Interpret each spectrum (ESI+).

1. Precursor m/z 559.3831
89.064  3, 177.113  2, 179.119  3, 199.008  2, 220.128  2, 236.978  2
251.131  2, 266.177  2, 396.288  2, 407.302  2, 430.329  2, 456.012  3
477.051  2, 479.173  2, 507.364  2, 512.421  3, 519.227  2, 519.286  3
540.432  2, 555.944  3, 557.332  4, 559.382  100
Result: Tentative composition C28H56NaO9+. This scan alone may not settle the call. RT 6.8 min.

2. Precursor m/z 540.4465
85.099  5, 89.060  17, 107.071  5 C4H11O3+, 127.143  6, 133.087  27, 134.088  6
141.165  4, 177.113  12, 197.228  4, 221.136  6, 241.257  8, 285.280  16 C18H37O2+
287.284  4, 327.201  15 C14H31O8+, 329.305  14, 368.331  5, 479.394  6 C26H55O7+, 523.420  100 C28H59O8+
524.424  32, 525.430  4, 537.345  5, 540.446  82 C28H62NO8+ (precursor)
Result: Tentative composition C28H62NO8+. This scan alone may not settle the call. RT 7.1 min.
Structure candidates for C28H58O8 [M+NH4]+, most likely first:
24% CCCCCCCCCCCCCCOCCOCCOCCOCCOCCOCCOCCO
76% something else

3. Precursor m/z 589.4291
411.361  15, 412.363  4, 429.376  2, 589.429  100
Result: Tentative composition C30H62NaO9+. This ion alone may not settle the call. RT 7.1 min.

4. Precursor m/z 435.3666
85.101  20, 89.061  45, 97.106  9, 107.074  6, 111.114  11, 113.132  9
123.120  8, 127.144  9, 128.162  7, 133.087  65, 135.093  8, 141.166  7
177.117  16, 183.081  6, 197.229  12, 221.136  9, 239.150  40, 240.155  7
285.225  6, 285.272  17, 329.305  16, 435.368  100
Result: Composition C24H51O6+; not identified further. This scan alone may not settle the call. RT 7.2 min.

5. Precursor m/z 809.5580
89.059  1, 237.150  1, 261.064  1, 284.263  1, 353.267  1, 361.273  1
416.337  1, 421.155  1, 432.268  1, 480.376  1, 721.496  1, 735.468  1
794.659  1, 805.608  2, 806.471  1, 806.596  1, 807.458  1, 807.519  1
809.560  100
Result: Tentative composition C40H82NaO14+. This ion alone may not settle the call. RT 7.0 min.

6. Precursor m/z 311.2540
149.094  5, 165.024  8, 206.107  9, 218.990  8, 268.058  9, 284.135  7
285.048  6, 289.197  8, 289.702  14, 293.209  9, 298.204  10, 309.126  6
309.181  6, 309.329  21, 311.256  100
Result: Tentative composition C17H36NaO3+. This ion alone may not settle the call. RT 6.8 min.

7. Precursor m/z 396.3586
91.068  1, 105.068  1, 109.101  2, 113.071  52 C5H9N2O+, 114.073  6, 129.064  8
130.098  54 C5H12N3O+, 131.098  3, 137.132  1, 285.078  1, 310.240  1, 310.306  1
311.296  1, 312.320  1, 328.185  1, 396.358  100 C23H46N3O2+ (precursor)
Result: C23H46N3O2+; most likely C23H45N3O2 as [M+H]+. No structure assigned. RT 7.2 min.
Structure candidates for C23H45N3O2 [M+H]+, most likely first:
20% CCCCCCCCCCCCCCCCCC(=O)NCCN1CCNC1=O (in silico)
80% something else

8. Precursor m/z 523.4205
85.101  12 C6H13+, 87.046  7, 89.059  88, 107.074  6, 111.112  7, 113.132  11 C8H17+
117.097  5, 127.145  14, 133.086  85, 175.092  6, 177.112  74, 197.228  5
221.136  22, 241.251  12, 265.162  11, 285.277  22, 327.203  36, 329.303  26
435.365  9, 436.362  5, 520.426  8, 523.419  100 C28H59O8+ (precursor)
Result: Tentative composition C28H59O8+. This scan alone may not settle the call. RT 7.1 min.
Structure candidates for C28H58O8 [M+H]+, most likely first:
31% CCCCCCCCCCCCCCOCCOCCOCCOCCOCCOCCOCCO
3% CCCCCCCCOCCOCCOCCOCCOCCOCCOCCOCCCCCC
3% CC(C)(C)OCCCCCCCCCCCCOCCOCCOCCOCCOCCOCCO
63% something else

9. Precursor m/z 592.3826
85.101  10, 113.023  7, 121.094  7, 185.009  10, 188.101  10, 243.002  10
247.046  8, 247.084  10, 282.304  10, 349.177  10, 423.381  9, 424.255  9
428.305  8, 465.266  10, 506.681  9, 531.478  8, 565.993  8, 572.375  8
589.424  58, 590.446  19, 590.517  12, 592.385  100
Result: Neutral losses: HF to 572.375. Fragments with one fitting formula: 113.023 C5H5O3+, 85.101 C6H13+. RT 6.9 min.

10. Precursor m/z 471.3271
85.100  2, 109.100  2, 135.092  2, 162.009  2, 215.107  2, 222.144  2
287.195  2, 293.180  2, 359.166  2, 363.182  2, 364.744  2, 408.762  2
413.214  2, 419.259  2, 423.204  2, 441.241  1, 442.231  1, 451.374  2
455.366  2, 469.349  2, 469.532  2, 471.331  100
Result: Tentative composition C24H48NaO7+. This ion alone may not settle the call. RT 6.8 min.

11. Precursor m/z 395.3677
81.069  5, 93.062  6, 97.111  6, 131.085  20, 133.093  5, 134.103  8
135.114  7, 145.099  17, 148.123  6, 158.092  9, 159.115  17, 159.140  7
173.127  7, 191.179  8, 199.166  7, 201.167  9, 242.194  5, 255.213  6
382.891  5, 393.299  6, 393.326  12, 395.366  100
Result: Tentative composition C29H47+. This scan alone may not settle the call. RT 6.9 min.

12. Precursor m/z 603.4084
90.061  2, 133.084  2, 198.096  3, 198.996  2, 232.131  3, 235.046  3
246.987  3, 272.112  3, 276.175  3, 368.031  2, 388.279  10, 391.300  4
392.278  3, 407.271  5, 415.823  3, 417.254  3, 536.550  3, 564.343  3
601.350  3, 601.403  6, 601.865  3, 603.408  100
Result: Tentative composition C30H60NaO10+. This ion alone may not settle the call. RT 6.8 min.

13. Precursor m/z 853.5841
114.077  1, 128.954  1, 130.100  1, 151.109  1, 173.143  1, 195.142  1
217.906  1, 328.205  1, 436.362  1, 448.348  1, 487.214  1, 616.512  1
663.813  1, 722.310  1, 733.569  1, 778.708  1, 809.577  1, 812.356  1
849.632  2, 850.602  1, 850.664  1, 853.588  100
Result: Tentative composition C42H86NaO15+. This ion alone may not settle the call. RT 7.0 min.

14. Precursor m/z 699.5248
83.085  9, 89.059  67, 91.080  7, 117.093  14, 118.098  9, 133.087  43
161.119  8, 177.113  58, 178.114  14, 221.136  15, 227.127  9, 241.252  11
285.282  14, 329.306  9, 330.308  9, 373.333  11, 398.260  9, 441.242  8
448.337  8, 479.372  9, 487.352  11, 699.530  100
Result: Fragments with one fitting formula: 89.059 C4H9O2+, 83.085 C6H11+. RT 7.0 min.

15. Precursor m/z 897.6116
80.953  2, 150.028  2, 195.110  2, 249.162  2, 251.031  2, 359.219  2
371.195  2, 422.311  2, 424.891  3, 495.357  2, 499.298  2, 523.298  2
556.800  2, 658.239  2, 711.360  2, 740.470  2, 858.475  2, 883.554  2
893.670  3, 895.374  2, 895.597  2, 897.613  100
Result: Tentative composition C44H90NaO16+. This ion alone may not settle the call. RT 7.0 min.

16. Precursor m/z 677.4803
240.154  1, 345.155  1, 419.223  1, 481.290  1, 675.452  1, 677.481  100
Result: Tentative composition C34H70NaO11+. This ion alone may not settle the call. RT 7.0 min.

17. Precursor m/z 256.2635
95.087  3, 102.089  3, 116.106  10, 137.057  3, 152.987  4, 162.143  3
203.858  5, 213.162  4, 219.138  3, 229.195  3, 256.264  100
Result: Tentative composition C16H34NO+. This scan alone may not settle the call. RT 6.9 min.

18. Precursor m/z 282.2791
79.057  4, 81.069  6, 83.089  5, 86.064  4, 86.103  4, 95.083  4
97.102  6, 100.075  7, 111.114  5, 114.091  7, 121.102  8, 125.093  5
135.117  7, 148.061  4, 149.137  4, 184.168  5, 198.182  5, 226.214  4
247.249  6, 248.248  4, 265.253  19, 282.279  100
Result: C18H36NO+; most likely C18H35NO as [M+H]+. No structure assigned. RT 7.1 min.

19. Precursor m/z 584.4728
85.101  7 C6H13+, 89.060  30 C4H9O2+, 99.122  4, 133.088  29, 175.102  4, 177.110  11
197.225  7, 199.131  3, 223.155  3, 241.261  3, 279.029  3, 283.175  5 C12H27O7+
285.282  9, 309.201  3, 327.218  4, 329.308  5, 523.412  5, 546.997  3
567.446  66 C30H63O9+, 568.447  16, 581.284  4, 584.473  100 C30H66NO9+ (precursor)
Result: Tentative composition C30H66NO9+. This scan alone may not settle the call. RT 7.1 min.

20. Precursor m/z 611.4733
85.105  12, 87.044  22 C4H7O2+, 89.059  56 C4H9O2+, 125.098  9, 127.144  7, 133.086  100 C6H13O3+
134.089  13, 177.109  39, 221.137  15 C10H21O5+, 223.942  8, 239.142  8 C17H19O+, 285.278  37 C18H37O2+
329.303  23 C20H41O3+, 331.231  10, 371.221  10, 372.259  10, 415.255  24 C18H39O10+, 416.257  9
435.378  11, 461.392  8, 538.662  9, 611.470  74 C32H67O10+ (precursor)
Result: C32H67O10+; most likely C32H66O10 as [M+H]+. No structure assigned. RT 7.1 min.
Structure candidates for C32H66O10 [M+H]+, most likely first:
38% CCCCCCCCCCCCCCOCCOCCOCCOCCOCCOCCOCCOCCOCCO
7% CC(C)(C)OCCCCCCCCCCCCOCCOCCOCCOCCOCCOCCOCCOCCO
5% CCCCCCCCCCCCOCCCCOCCOCCOCCOCCOCCOCCOCCOCCO
50% something else

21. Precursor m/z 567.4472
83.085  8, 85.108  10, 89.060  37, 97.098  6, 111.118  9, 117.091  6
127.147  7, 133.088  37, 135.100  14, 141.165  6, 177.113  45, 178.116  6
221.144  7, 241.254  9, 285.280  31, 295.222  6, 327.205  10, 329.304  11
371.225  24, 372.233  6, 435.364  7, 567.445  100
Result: Tentative composition C30H63O9+. This scan alone may not settle the call. RT 7.1 min.

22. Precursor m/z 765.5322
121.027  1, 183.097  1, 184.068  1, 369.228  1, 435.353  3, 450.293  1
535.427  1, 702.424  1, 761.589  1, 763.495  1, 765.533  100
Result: Tentative composition C38H78NaO13+. This ion alone may not settle the call. RT 7.0 min.
